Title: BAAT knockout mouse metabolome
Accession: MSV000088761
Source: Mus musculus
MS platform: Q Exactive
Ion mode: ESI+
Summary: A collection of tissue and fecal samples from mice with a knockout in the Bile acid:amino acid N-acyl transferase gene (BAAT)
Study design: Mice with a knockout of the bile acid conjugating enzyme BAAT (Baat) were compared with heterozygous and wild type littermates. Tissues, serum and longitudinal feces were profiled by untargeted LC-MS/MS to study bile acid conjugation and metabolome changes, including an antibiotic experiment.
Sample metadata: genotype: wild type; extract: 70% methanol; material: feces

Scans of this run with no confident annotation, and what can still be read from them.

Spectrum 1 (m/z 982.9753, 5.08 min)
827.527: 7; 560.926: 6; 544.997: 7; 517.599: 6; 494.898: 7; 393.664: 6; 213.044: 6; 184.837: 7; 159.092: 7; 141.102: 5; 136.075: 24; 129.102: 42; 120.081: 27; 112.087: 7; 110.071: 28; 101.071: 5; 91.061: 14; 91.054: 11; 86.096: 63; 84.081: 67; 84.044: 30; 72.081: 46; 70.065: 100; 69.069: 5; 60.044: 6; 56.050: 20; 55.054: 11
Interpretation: Low-mass fragments fit 159.092 C10H11N2+, 141.102 C7H13N2O+, 136.075 C8H10NO+, 129.102 C6H13N2O+, 120.081 C8H10N+, 112.087 C5H10N3+, 110.071 C5H8N3+, 101.071 C4H9N2O+, 91.054 C7H7+, 86.096 C5H12N+, 84.081 C5H10N+, 84.044 C4H6NO+, 72.081 C4H10N+, 70.065 C4H8N+, 69.069 C5H9+, 60.044 C2H6NO+, 56.050 C3H6N+, 55.054 C4H7+.

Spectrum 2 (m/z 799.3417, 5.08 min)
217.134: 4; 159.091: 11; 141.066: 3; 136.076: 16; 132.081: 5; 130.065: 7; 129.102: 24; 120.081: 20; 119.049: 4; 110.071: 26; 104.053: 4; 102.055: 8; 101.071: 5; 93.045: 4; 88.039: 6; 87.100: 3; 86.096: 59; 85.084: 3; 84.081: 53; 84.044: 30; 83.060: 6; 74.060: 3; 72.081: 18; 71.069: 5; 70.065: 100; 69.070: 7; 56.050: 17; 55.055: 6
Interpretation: Low-mass fragments fit 159.091 C10H11N2+, 136.076 C8H10NO+, 132.081 C9H10N+, 130.065 C9H8N+, 129.102 C6H13N2O+, 120.081 C8H10N+, 110.071 C5H8N3+, 102.055 C4H8NO2+, 101.071 C4H9N2O+, 88.039 C3H6NO2+, 86.096 C5H12N+, 84.081 C5H10N+, 84.044 C4H6NO+, 83.060 C4H7N2+, 72.081 C4H10N+, 70.065 C4H8N+, 69.070 C5H9+, 56.050 C3H6N+, 55.055 C4H7+.

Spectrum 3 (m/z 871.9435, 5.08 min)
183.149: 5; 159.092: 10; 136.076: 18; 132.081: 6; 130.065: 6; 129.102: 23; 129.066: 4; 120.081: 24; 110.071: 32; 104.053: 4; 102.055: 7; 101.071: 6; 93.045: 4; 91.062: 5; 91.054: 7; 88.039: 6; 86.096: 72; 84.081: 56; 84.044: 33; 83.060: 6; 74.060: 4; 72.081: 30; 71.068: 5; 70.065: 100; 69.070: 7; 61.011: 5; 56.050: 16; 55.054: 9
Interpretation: Low-mass fragments fit 159.092 C10H11N2+, 136.076 C8H10NO+, 132.081 C9H10N+, 130.065 C9H8N+, 129.102 C6H13N2O+, 120.081 C8H10N+, 110.071 C5H8N3+, 102.055 C4H8NO2+, 101.071 C4H9N2O+, 91.054 C7H7+, 88.039 C3H6NO2+, 86.096 C5H12N+, 84.081 C5H10N+, 84.044 C4H6NO+, 83.060 C4H7N2+, 72.081 C4H10N+, 70.065 C4H8N+, 69.070 C5H9+, 56.050 C3H6N+, 55.054 C4H7+.

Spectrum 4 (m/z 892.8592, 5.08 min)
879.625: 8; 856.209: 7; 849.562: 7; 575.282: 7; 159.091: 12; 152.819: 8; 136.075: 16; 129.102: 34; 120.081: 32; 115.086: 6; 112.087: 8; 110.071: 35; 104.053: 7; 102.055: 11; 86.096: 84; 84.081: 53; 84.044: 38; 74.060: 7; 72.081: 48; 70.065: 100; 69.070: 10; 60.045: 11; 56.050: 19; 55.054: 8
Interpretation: Low-mass fragments fit 159.091 C10H11N2+, 136.075 C8H10NO+, 129.102 C6H13N2O+, 120.081 C8H10N+, 115.086 C5H11N2O+, 112.087 C5H10N3+, 110.071 C5H8N3+, 102.055 C4H8NO2+, 86.096 C5H12N+, 84.081 C5H10N+, 84.044 C4H6NO+, 74.060 C3H8NO+, 72.081 C4H10N+, 70.065 C4H8N+, 69.070 C5H9+, 60.045 C2H6NO+, 56.050 C3H6N+, 55.054 C4H7+.

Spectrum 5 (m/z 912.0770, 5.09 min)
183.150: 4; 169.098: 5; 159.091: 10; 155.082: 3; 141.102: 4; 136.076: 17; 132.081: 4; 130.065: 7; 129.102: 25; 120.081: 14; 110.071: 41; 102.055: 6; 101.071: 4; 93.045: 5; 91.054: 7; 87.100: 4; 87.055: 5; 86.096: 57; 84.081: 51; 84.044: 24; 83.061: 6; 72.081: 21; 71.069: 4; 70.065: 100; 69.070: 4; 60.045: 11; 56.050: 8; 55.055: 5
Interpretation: Low-mass fragments fit 159.091 C10H11N2+, 136.076 C8H10NO+, 130.065 C9H8N+, 129.102 C6H13N2O+, 120.081 C8H10N+, 110.071 C5H8N3+, 102.055 C4H8NO2+, 91.054 C7H7+, 87.055 C3H7N2O+, 86.096 C5H12N+, 84.081 C5H10N+, 84.044 C4H6NO+, 83.061 C4H7N2+, 72.081 C4H10N+, 70.065 C4H8N+, 60.045 C2H6NO+, 56.050 C3H6N+.

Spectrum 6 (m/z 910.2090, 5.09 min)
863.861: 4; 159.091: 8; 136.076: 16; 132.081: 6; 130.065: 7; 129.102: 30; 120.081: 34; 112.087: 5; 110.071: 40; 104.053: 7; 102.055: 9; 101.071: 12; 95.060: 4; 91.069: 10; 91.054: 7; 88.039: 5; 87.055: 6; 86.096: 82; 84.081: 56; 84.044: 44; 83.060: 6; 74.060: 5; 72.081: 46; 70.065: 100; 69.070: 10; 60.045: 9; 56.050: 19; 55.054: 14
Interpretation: Low-mass fragments fit 159.091 C10H11N2+, 136.076 C8H10NO+, 132.081 C9H10N+, 130.065 C9H8N+, 129.102 C6H13N2O+, 120.081 C8H10N+, 110.071 C5H8N3+, 102.055 C4H8NO2+, 101.071 C4H9N2O+, 91.054 C7H7+, 88.039 C3H6NO2+, 87.055 C3H7N2O+, 86.096 C5H12N+, 84.081 C5H10N+, 84.044 C4H6NO+, 83.060 C4H7N2+, 72.081 C4H10N+, 70.065 C4H8N+, 69.070 C5H9+, 60.045 C2H6NO+, 56.050 C3H6N+, 55.054 C4H7+.

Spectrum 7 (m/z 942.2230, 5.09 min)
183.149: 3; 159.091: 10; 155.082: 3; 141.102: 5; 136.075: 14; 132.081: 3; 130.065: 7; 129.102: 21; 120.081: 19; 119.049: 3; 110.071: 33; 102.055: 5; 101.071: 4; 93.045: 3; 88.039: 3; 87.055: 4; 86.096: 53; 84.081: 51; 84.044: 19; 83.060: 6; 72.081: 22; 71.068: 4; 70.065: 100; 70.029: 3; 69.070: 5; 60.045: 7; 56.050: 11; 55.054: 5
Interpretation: Low-mass fragments fit 159.091 C10H11N2+, 136.075 C8H10NO+, 130.065 C9H8N+, 129.102 C6H13N2O+, 120.081 C8H10N+, 110.071 C5H8N3+, 86.096 C5H12N+, 84.081 C5H10N+, 84.044 C4H6NO+, 83.060 C4H7N2+, 72.081 C4H10N+, 70.065 C4H8N+, 60.045 C2H6NO+, 56.050 C3H6N+.

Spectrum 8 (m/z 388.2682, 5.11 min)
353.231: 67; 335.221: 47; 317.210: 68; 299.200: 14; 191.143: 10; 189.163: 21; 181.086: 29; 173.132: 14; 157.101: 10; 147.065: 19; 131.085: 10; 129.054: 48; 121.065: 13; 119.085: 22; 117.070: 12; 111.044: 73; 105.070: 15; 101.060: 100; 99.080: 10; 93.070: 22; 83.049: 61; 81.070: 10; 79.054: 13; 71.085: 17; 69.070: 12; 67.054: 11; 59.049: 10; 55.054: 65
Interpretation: [M+NH4]+ of C20H34O6; best candidate, uncertain: 6-keto-PGF1a, CCCCCC(O)C=CC1C(O)CC(O)C1CC(=O)CCCCC(=O)O. Likely class: Fatty Acyls. Confidence 0.61.
Peak assignments: 353.231 C20H33O5+ (H2O + NH3 lost); 335.221 C20H31O4+ (2 H2O + NH3 lost); 317.210 C20H29O3+ (H9NO3 lost); 299.200 C20H27O2+ (H11NO4 lost); 191.143 C13H19O+ (C7H19NO5 lost); 189.163 C14H21+ (C6H17NO6 lost); 181.086 C10H13O3+; 173.132 C13H17+; 157.101 C12H13+; 147.065 C6H11O4+; 131.085 C10H11+; 129.054 C6H9O3+; 121.065 C8H9O+; 119.085 C9H11+; 117.070 C9H9+; 111.044 C6H7O2+; 105.070 C8H9+; 101.060 C5H9O2+; 99.080 C6H11O+; 93.070 C7H9+; 83.049 C5H7O+; 81.070 C6H9+; 79.054 C6H7+; 71.085 C5H11+; 69.070 C5H9+; 67.054 C5H7+; 59.049 C3H7O+; 55.054 C4H7+
Ranked candidates for C20H34O6 [M+NH4]+: 6-keto-PGF1a, CCCCCC(O)C=CC1C(O)CC(O)C1CC(=O)CCCCC(=O)O (61%); CCCCCC(O)C=CC1C(O)CC2OC(C(O)CCCC(=O)O)CC21 (5%); CCCCCC=CCC(O)C=CC(O)C1CC(O)C(CCCC(=O)O)O1 (4%); none of these (30%)

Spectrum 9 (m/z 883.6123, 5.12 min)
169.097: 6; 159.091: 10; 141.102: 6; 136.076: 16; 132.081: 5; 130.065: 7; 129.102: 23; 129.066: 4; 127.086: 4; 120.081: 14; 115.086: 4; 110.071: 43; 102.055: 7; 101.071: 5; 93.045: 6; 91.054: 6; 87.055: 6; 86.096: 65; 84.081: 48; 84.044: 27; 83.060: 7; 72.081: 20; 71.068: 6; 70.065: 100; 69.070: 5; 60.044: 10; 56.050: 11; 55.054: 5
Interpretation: Low-mass fragments fit 169.097 C8H13N2O2+, 159.091 C10H11N2+, 141.102 C7H13N2O+, 136.076 C8H10NO+, 130.065 C9H8N+, 129.102 C6H13N2O+, 120.081 C8H10N+, 110.071 C5H8N3+, 102.055 C4H8NO2+, 93.045 C5H5N2+, 91.054 C7H7+, 87.055 C3H7N2O+, 86.096 C5H12N+, 84.081 C5H10N+, 84.044 C4H6NO+, 83.060 C4H7N2+, 72.081 C4H10N+, 70.065 C4H8N+, 60.044 C2H6NO+, 56.050 C3H6N+, 55.054 C4H7+.

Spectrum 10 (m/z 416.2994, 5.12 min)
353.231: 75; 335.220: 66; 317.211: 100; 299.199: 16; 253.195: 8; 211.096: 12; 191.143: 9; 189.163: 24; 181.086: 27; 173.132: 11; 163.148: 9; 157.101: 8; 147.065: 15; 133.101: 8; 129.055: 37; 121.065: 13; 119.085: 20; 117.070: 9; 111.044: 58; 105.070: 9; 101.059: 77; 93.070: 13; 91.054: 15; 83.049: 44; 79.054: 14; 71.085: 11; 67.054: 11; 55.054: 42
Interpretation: Likely formula C22H38O6 ([M+NH4]+, ion C22H42NO6+). Confidence 0.82.
Peak assignments: 353.231 C20H33O5+ (C2H9NO lost); 335.220 C20H31O4+ (C2H11NO2 lost); 317.211 C20H29O3+ (C2H13NO3 lost); 299.199 C20H27O2+ (C2H15NO4 lost); 253.195 C19H25+ (C3H17NO6 lost); 211.096 C11H15O4+; 191.143 C13H19O+; 189.163 C14H21+; 181.086 C10H13O3+; 173.132 C13H17+; 163.148 C12H19+; 157.101 C12H13+; 147.065 C6H11O4+; 133.101 C10H13+; 129.055 C6H9O3+; 121.065 C8H9O+; 119.085 C9H11+; 117.070 C9H9+; 111.044 C6H7O2+; 105.070 C8H9+; 101.059 C5H9O2+; 93.070 C7H9+; 91.054 C7H7+; 83.049 C5H7O+; 79.054 C6H7+; 71.085 C5H11+; 67.054 C5H7+; 55.054 C4H7+

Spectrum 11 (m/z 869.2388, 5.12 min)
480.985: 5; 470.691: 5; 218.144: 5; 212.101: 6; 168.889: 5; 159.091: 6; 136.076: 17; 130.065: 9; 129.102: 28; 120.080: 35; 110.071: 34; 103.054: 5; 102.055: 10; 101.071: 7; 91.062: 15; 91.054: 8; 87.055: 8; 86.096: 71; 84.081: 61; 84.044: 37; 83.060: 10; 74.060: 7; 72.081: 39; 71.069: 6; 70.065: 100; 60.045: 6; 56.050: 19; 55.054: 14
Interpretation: Low-mass fragments fit 136.076 C8H10NO+, 130.065 C9H8N+, 129.102 C6H13N2O+, 120.080 C8H10N+, 110.071 C5H8N3+, 103.054 C8H7+, 102.055 C4H8NO2+, 101.071 C4H9N2O+, 91.054 C7H7+, 87.055 C3H7N2O+, 86.096 C5H12N+, 84.081 C5H10N+, 84.044 C4H6NO+, 83.060 C4H7N2+, 74.060 C3H8NO+, 72.081 C4H10N+, 70.065 C4H8N+, 60.045 C2H6NO+, 56.050 C3H6N+, 55.054 C4H7+.

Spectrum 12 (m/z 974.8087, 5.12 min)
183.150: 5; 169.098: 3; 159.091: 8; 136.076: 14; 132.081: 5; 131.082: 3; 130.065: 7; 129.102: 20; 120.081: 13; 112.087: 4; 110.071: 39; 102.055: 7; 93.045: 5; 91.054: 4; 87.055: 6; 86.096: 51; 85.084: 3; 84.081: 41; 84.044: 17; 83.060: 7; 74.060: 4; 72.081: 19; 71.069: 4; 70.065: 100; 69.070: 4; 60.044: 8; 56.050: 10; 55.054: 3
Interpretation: Low-mass fragments fit 159.091 C10H11N2+, 136.076 C8H10NO+, 130.065 C9H8N+, 129.102 C6H13N2O+, 120.081 C8H10N+, 110.071 C5H8N3+, 102.055 C4H8NO2+, 93.045 C5H5N2+, 87.055 C3H7N2O+, 86.096 C5H12N+, 84.081 C5H10N+, 84.044 C4H6NO+, 83.060 C4H7N2+, 72.081 C4H10N+, 70.065 C4H8N+, 60.044 C2H6NO+, 56.050 C3H6N+.

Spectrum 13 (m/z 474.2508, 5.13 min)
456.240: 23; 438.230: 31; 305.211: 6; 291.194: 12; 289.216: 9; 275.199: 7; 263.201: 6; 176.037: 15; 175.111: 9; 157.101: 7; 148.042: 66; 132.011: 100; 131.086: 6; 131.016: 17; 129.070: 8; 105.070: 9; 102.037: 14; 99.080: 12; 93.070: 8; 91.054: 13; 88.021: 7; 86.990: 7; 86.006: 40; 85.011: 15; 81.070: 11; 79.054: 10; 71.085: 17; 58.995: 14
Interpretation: Likely formula C23H39NO7S ([M+H]+, ion C23H40NO7S+). Confidence 0.86.
Peak assignments: 456.240 C23H38NO6S+ (H2O lost); 438.230 C23H36NO5S+ (2 H2O lost); 305.211 C19H29O3+ (C4H11NO4S lost); 291.194 C18H27O3+ (C5H13NO4S lost); 289.216 C19H29O2+ (C4H11NO5S lost); 275.199 C18H27O2+ (C5H13NO5S lost); 263.201 C17H27O2+; 176.037 C6H10NO3S+; 175.111 C12H15O+; 157.101 C12H13+; 148.042 C5H10NO2S+; 132.011 C4H6NO2S+; 131.086 C10H11+; 131.016 C5H7O2S+; 129.070 C10H9+; 105.070 C8H9+; 102.037 C4H8NS+; 99.080 C6H11O+; 93.070 C7H9+; 91.054 C7H7+; 88.021 C3H6NS+; 86.990 C3H3OS+; 86.006 C3H4NS+; 85.011 C4H5S+; 81.070 C6H9+; 79.054 C6H7+; 71.085 C5H11+; 58.995 C2H3S+

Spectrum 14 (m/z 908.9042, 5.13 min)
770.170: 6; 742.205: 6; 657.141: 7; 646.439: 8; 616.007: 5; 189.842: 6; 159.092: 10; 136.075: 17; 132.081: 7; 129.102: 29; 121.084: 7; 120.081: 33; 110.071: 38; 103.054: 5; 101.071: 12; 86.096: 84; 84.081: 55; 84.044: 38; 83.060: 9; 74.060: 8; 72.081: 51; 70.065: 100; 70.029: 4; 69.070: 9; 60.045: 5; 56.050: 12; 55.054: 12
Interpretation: Low-mass fragments fit 159.092 C10H11N2+, 136.075 C8H10NO+, 132.081 C9H10N+, 129.102 C6H13N2O+, 120.081 C8H10N+, 110.071 C5H8N3+, 103.054 C8H7+, 101.071 C4H9N2O+, 86.096 C5H12N+, 84.081 C5H10N+, 84.044 C4H6NO+, 83.060 C4H7N2+, 74.060 C3H8NO+, 72.081 C4H10N+, 70.065 C4H8N+, 69.070 C5H9+, 60.045 C2H6NO+, 56.050 C3H6N+, 55.054 C4H7+.

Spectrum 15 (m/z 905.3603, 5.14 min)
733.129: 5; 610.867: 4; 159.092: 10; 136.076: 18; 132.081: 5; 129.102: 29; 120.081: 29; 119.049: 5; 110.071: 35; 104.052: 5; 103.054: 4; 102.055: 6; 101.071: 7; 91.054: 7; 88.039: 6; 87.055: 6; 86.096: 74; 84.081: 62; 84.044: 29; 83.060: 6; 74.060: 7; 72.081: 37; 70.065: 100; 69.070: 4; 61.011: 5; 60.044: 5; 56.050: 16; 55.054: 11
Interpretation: Low-mass fragments fit 159.092 C10H11N2+, 136.076 C8H10NO+, 129.102 C6H13N2O+, 120.081 C8H10N+, 110.071 C5H8N3+, 102.055 C4H8NO2+, 101.071 C4H9N2O+, 91.054 C7H7+, 88.039 C3H6NO2+, 87.055 C3H7N2O+, 86.096 C5H12N+, 84.081 C5H10N+, 84.044 C4H6NO+, 83.060 C4H7N2+, 74.060 C3H8NO+, 72.081 C4H10N+, 70.065 C4H8N+, 60.044 C2H6NO+, 56.050 C3H6N+, 55.054 C4H7+.

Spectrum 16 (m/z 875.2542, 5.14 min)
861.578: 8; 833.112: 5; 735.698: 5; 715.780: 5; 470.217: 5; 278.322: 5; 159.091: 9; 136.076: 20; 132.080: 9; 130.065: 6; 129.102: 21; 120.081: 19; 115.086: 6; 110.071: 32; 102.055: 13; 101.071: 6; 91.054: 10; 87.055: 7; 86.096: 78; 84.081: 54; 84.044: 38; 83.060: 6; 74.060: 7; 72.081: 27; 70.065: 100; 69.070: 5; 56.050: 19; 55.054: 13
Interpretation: Low-mass fragments fit 159.091 C10H11N2+, 136.076 C8H10NO+, 132.080 C9H10N+, 130.065 C9H8N+, 129.102 C6H13N2O+, 120.081 C8H10N+, 115.086 C5H11N2O+, 110.071 C5H8N3+, 102.055 C4H8NO2+, 101.071 C4H9N2O+, 91.054 C7H7+, 87.055 C3H7N2O+, 86.096 C5H12N+, 84.081 C5H10N+, 84.044 C4H6NO+, 83.060 C4H7N2+, 74.060 C3H8NO+, 72.081 C4H10N+, 70.065 C4H8N+, 69.070 C5H9+, 56.050 C3H6N+, 55.054 C4H7+.

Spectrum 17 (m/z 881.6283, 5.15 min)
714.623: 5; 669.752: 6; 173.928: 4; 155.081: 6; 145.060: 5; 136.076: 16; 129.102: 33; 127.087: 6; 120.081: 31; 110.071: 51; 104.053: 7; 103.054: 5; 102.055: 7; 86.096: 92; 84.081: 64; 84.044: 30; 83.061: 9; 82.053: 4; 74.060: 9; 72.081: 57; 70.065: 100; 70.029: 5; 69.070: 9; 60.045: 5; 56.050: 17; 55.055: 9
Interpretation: Low-mass fragments fit 155.081 C7H11N2O2+, 145.060 C5H9N2O3+, 136.076 C8H10NO+, 129.102 C6H13N2O+, 120.081 C8H10N+, 110.071 C5H8N3+, 103.054 C8H7+, 102.055 C4H8NO2+, 86.096 C5H12N+, 84.081 C5H10N+, 84.044 C4H6NO+, 83.061 C4H7N2+, 74.060 C3H8NO+, 72.081 C4H10N+, 70.065 C4H8N+, 69.070 C5H9+, 60.045 C2H6NO+, 56.050 C3H6N+, 55.055 C4H7+.

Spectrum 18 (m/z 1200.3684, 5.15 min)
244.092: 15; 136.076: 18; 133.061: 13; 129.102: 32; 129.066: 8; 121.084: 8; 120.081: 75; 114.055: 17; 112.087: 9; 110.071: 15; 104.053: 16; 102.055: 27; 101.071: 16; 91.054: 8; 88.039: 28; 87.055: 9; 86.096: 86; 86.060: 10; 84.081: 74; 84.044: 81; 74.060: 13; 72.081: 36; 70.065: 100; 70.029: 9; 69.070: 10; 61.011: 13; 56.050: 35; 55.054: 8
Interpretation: Low-mass fragments fit 136.076 C8H10NO+, 129.102 C6H13N2O+, 129.066 C5H9N2O2+, 120.081 C8H10N+, 114.055 C5H8NO2+, 112.087 C5H10N3+, 110.071 C5H8N3+, 102.055 C4H8NO2+, 101.071 C4H9N2O+, 91.054 C7H7+, 88.039 C3H6NO2+, 87.055 C3H7N2O+, 86.096 C5H12N+, 86.060 C4H8NO+, 84.081 C5H10N+, 84.044 C4H6NO+, 74.060 C3H8NO+, 72.081 C4H10N+, 70.065 C4H8N+, 70.029 C3H4NO+, 69.070 C5H9+, 56.050 C3H6N+, 55.054 C4H7+.

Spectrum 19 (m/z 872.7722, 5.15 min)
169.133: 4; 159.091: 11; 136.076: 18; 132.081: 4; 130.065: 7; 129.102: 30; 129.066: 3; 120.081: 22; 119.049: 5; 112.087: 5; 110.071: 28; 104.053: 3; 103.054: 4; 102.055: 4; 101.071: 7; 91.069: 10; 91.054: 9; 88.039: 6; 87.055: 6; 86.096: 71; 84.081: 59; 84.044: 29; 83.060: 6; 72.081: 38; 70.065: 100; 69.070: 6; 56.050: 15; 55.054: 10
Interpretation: Low-mass fragments fit 159.091 C10H11N2+, 136.076 C8H10NO+, 130.065 C9H8N+, 129.102 C6H13N2O+, 120.081 C8H10N+, 112.087 C5H10N3+, 110.071 C5H8N3+, 101.071 C4H9N2O+, 91.054 C7H7+, 88.039 C3H6NO2+, 87.055 C3H7N2O+, 86.096 C5H12N+, 84.081 C5H10N+, 84.044 C4H6NO+, 83.060 C4H7N2+, 72.081 C4H10N+, 70.065 C4H8N+, 69.070 C5H9+, 56.050 C3H6N+, 55.054 C4H7+.
